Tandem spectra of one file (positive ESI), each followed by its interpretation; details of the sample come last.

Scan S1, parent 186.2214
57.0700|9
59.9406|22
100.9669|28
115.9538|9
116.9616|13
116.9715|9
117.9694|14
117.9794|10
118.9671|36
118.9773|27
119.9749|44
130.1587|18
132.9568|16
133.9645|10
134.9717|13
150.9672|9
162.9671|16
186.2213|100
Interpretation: Composition C12H28N+; not identified further. Some main peaks are unassigned, so the spectrum may be mixed. Eluted at 7.0 min.

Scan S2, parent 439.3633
55.0545|6 (C4H7+)
60.0557|11
67.0542|4 (C5H7+)
69.0699|7 (C5H9+)
70.0650|54 (C4H8N+)
71.0490|3 (C4H7O+)
72.0807|7 (C4H10N+)
81.0696|5 (C6H9+)
83.0854|5 (C6H11+)
95.0855|5 (C7H11+)
112.0867|13 (C5H10N3+)
115.0867|6 (C5H11N2O+)
116.0705|19 (C5H10NO2+)
130.0972|4 (C5H12N3O+)
158.0922|23 (C6H12N3O2+)
175.1189|14 (C6H15N4O2+)
380.3143|5
439.3632|100 (C24H47N4O3+ precursor)
Interpretation: A weak lead: FA 18:1 amide of arginine, C24H46N4O3, [M+H]+. Confidence 0.52. Eluted at 7.0 min.

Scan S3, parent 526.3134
57.0701|41 (C4H9+)
60.0446|16 (C2H6NO+)
67.0541|19 (C5H7+)
69.0697|10 (C5H9+)
71.0856|29 (C5H11+)
81.0697|27 (C6H9+)
83.0855|10 (C6H11+)
85.1009|14 (C6H13+)
88.0392|84 (C3H6NO2+)
95.0853|21 (C7H11+)
98.9840|38 (H4O4P+)
106.0497|40 (C3H8NO3+)
155.0101|32 (C3H8O5P+)
337.2725|46 (C21H37O3+)
341.2673|10 (C20H37O4+)
341.3047|100 (C21H41O3+)
354.2978|12
421.2705|20 (C21H42O6P+)
Interpretation: A weak lead: LPS 18:0, C24H48NO9P, [M+H]+. Confidence 0.68. Eluted at 7.0 min.

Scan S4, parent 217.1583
93.9014|5
111.0803|99 (C7H11O+)
112.0435|5
147.0806|7 (C10H11O+)
151.9408|5
152.9384|16
170.9502|5
217.1583|100 (C15H21O+ precursor)
Interpretation: Likely formula C15H20O ([M+H]+, ion C15H21O+). Confidence 0.74. Eluted at 7.0 min.

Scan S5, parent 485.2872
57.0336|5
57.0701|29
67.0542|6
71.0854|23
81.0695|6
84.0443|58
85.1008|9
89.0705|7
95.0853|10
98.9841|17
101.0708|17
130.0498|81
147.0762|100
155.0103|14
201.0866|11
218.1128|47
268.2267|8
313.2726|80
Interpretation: Composition C22H46O9P+; not identified further. Some main peaks are unassigned, so the spectrum may be mixed. Eluted at 7.0 min.

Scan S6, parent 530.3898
57.0701|11 (C4H9+)
84.0442|43 (C4H6NO+)
95.0854|7 (C7H11+)
101.0711|9 (C4H9N2O+)
125.0000|8
130.0496|73 (C5H8NO3+)
147.0764|100 (C5H11N2O3+)
184.0730|14 (C9H12O4+•)
200.1031|7 (C8H14N3O3+)
201.0869|9 (C8H13N2O4+)
218.1135|49 (C8H16N3O4+)
268.2267|12 (C16H30NO2+)
299.6718|7
305.3452|6
313.2751|31
313.3081|6
332.7850|6
485.3337|9 (C24H45N4O6+)
Interpretation: Tentative composition C26H52N5O6+. Class: Carboxylic acids and derivatives. Confidence 0.63. Eluted at 7.0 min.

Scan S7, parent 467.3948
55.0544|8 (C4H7+)
57.0701|15 (C4H9+)
67.0544|8 (C5H7+)
69.0701|7 (C5H9+)
70.0651|24 (C4H8N+)
81.0699|11 (C6H9+)
95.0854|8 (C7H11+)
98.9843|10
104.1066|7 (C5H14NO+)
112.9999|11
116.0707|15 (C5H10NO2+)
155.0100|8
169.0257|15
239.2824|8
313.2741|15 (C19H37O3+)
380.3144|13
389.4730|7
467.3939|100 (C26H51N4O3+ precursor)
Interpretation: Likely formula C26H50N4O3 ([M+H]+, ion C26H51N4O3+). Class: Carboxylic acids and derivatives. This scan alone may not settle the call. Confidence 0.88. Eluted at 7.1 min.

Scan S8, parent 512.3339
60.0808|13 (C3H10N+)
71.0729|6
86.0963|45 (C5H12N+)
104.1068|100 (C5H14NO+)
124.9998|25 (C2H6O4P+)
184.0730|62 (C5H15NO4P+)
494.3236|5 (C24H49NO7P+)
512.3344|36 (C24H51NO8P+ precursor)
Interpretation: A weak lead: LPC 16:0;O, C24H50NO8P, [M+H]+. Confidence 0.98. Eluted at 7.1 min.

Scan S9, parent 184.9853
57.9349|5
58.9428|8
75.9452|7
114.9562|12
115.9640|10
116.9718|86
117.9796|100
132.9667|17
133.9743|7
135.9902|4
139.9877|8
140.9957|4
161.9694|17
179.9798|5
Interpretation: Reads as inorganic or metal-containing ion. Confidence 0.80. Eluted at 7.1 min.

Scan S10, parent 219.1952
53.0027|5
55.0545|33 (C4H7+)
57.0701|86 (C4H9+ (piece *CCCC))
63.9970|6
83.0855|17 (C6H11+)
89.0596|100
95.8984|8
101.0961|42 (C6H13O+ (piece *CCOCCCC))
107.0699|32 (C4H11O3+)
109.0691|7
154.9352|8
163.1327|12 (C8H19O3+ (piece *OCCOCCOCCCC))
Interpretation: [M+H]+ of C12H26O3, probably 1-[2-(2-butoxyethoxy)ethoxy]butane, CCCCOCCOCCOCCCC. Class: Organooxygen compounds. Confidence 0.71. Eluted at 7.1 min.
Structure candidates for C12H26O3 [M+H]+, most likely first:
  1-[2-(2-butoxyethoxy)ethoxy]butane, CCCCOCCOCCOCCCC 71%
  something else 29%

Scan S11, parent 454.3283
60.0809|9 (C3H10N+)
86.0963|24 (C5H12N+)
104.1068|100 (C5H14NO+)
124.9997|13 (C2H6O4P+)
184.0731|13 (C5H15NO4P+)
454.3283|30 (C22H49NO6P+ precursor)
Interpretation: Likely the lipid LPC O-14:0 (C22H48NO6P, [M+H]+). Confidence 0.81. Eluted at 7.1 min.

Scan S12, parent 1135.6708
60.0809|10 (C3H10N+)
71.0728|5
86.0963|47 (C5H12N+)
98.9840|4 (H4O4P+)
104.1068|5 (C5H14NO+)
124.9996|29 (C2H6O4P+)
184.0730|100 (C5H15NO4P+)
568.3384|15
Interpretation: Tentative composition C60H101N2O14P2+. Confidence 0.69. Eluted at 7.2 min.

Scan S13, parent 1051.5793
67.0543|19 (C5H7+)
69.0699|5 (C5H9+)
79.0540|19 (C6H7+)
81.0697|9 (C6H9+)
93.0696|16 (C7H9+)
95.0488|5 (C6H7O+)
95.0853|10 (C7H11+)
105.0698|11 (C8H9+)
107.0853|4 (C8H11+)
117.0697|5 (C9H9+)
119.0855|8 (C9H11+)
129.0694|4
131.0854|7 (C10H11+)
133.1009|5 (C10H13+)
145.1009|6 (C11H13+)
385.2726|100
Interpretation: Tentative composition C54H89N2O14P2+. Class: Glycerophospholipids. Confidence 0.89. Eluted at 7.2 min.

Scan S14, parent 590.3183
67.0541|25 (C5H7+)
71.0727|8
79.0540|16 (C6H7+)
81.0695|11 (C6H9+)
86.0963|65 (C5H12N+)
91.0657|7
93.0697|12 (C7H9+)
104.1065|4 (C5H14NO+)
105.0699|12 (C8H9+)
117.0696|10 (C9H9+)
146.9815|75 (C2H5NaO4P+)
239.0114|6
335.0565|6
385.2704|13
407.2553|31
531.2478|100 (C27H41NaO7P+)
590.3224|37 (C30H50NNaO7P+ precursor)
Interpretation: A weak lead: LPC 22:6, C30H50NO7P, [M+Na]+. Confidence 0.59. Eluted at 7.2 min.

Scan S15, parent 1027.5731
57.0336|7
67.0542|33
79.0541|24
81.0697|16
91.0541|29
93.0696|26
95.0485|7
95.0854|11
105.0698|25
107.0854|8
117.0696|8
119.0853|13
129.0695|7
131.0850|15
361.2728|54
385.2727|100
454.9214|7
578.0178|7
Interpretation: Fragments with one fitting formula: 131.0850 C10H11+, 129.0695 C10H9+, 119.0853 C9H11+, 117.0696 C9H9+, 107.0854 C8H11+, 105.0698 C8H9+, 95.0854 C7H11+, 93.0696 C7H9+, 91.0541 C7H7+, 81.0697 C6H9+, 79.0541 C6H7+, 67.0542 C5H7+, 57.0336 C3H5O+. Often a marker: 91.0541 (benzyl or tropylium); isomers are possible. Eluted at 7.2 min.

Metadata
Organism: Mus musculus
Acquired on: Q Exactive
Run details: material: kidney; extract: 70% methanol; genotype: wild type
Project: BAAT knockout mouse metabolome
